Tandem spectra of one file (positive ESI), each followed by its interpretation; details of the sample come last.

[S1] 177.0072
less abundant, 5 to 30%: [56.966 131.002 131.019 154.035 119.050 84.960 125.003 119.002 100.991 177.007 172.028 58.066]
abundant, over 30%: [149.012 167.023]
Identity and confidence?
Likely calcium adduct ion: CaC4H9O5+. Estimated probability 0.97. Retention 17 s.

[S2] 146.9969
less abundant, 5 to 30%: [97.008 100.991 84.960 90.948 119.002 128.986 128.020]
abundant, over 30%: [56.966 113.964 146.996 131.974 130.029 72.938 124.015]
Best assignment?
Precursor loses H2O to 128.986, CO to 119.002, CH2O2 to 100.991. No formula scored well. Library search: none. Retention 20 s.

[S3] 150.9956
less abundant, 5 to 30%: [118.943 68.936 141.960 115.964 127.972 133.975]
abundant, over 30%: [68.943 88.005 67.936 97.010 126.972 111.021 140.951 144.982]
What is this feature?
Likely inorganic or metal-containing ion. Estimated probability 0.65. Retention 714 s.

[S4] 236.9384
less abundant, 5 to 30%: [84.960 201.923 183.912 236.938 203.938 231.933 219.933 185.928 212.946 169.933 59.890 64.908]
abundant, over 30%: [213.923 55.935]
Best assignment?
Likely inorganic or metal-containing ion. Estimated probability 0.80. Retention 729 s.

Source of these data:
Acquired on: Q Exactive
Study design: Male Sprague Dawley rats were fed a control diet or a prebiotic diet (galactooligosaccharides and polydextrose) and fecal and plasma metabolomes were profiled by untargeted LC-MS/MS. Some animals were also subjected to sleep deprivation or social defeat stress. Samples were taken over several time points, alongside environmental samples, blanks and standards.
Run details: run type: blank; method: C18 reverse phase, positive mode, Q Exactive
Title: ONR Primary - Stool and Plasma
